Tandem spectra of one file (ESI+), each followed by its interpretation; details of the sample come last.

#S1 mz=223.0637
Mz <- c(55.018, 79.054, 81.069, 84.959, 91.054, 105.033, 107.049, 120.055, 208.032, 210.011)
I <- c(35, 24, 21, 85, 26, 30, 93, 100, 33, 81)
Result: Low-mass fragments fit 120.055 C6H6N3+, 107.049 C7H7O+, 91.054 C7H7+, 81.069 C6H9+, 79.054 C6H7+, 55.018 C3H3O+. Retention time: 16.5 min.

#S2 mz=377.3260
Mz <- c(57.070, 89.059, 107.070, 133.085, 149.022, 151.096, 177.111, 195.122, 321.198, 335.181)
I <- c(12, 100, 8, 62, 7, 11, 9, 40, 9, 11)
ann <- c("C4H9+", NA, "C4H11O3+", NA, NA, "C6H15O4+", NA, "C8H19O5+", NA, NA)
Result: Tentatively 2-[2-[2-(2-tridecoxyethoxy)ethoxy]ethoxy]ethanol, CCCCCCCCCCCCCOCCOCCOCCOCCO or a related isomer (C21H44O5, [M+H]+). Class: Organooxygen compounds. Retention time: 16.5 min.
Ranked candidates for C21H44O5 [M+H]+: 2-[2-[2-(2-tridecoxyethoxy)ethoxy]ethoxy]ethanol, CCCCCCCCCCCCCOCCOCCOCCOCCO, p=0.56; other, p=0.44

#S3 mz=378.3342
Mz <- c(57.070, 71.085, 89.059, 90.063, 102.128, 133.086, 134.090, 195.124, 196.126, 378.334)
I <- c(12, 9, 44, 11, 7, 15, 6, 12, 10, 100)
ann <- c("C4H9+", "C5H11+", NA, NA, "C6H16N+", NA, NA, NA, NA, "precursor")
Result: Ion formula probably C22H45NNaO2+. Another ion of the same compound would help confirm this. Retention time: 16.5 min.

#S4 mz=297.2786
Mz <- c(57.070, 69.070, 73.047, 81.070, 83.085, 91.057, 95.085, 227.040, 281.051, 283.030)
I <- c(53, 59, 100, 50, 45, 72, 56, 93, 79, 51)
ann <- c("C4H9+", "C5H9+", NA, "C6H9+", "C6H11+", NA, "C7H11+", NA, NA, NA)
Result: Ion formula C19H37O2+; adduct and structure open. Retention time: 16.5 min.

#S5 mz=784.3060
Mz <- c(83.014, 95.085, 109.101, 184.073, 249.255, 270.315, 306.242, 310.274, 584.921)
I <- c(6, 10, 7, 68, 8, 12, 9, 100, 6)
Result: Low-mass fragments fit 109.101 C8H13+, 95.085 C7H11+. Retention time: 16.5 min.

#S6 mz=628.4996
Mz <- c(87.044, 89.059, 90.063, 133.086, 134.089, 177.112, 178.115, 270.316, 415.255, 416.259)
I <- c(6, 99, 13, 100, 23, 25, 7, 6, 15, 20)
ann <- c("C4H7O2+", "C4H9O2+", NA, "C6H13O3+", NA, "C8H17O4+", NA, NA, NA, NA)
Result: Ion C32H70NO10+, likely [M+NH4]+ of C32H66O10; structure open. Class: Organooxygen compounds. Retention time: 16.5 min.
Ranked candidates for C32H66O10 [M+NH4]+: CCCCCCCCCCCCCCOCCOCCOCCOCCOCCOCCOCCOCCOCCO, p=0.29; CCCCCCCCCCCCC(C)OCCOCCOCCOCCOCCOCCOCCOCCOCCO (in silico), p=0.04; other, p=0.67

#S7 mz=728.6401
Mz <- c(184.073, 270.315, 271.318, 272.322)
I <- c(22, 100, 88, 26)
ann <- c("C9H12O4+•", "C18H40N+", NA, NA)
Result: Ion formula probably C43H86NO7+. Retention time: 16.5 min.

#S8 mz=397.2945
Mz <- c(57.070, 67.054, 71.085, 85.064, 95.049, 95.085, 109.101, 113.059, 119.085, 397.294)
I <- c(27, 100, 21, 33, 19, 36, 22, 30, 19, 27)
ann <- c("C4H9+", "C5H7+", "C5H11+", "C5H9O+", "C6H7O+", "C7H11+", "C8H13+", "C6H9O2+", "C9H11+", "precursor")
Result: Ion formula probably C23H41O5+. Retention time: 16.6 min.

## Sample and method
Organism or sample type: Homo sapiens
Instrument: Orbitrap Eclipse
Material: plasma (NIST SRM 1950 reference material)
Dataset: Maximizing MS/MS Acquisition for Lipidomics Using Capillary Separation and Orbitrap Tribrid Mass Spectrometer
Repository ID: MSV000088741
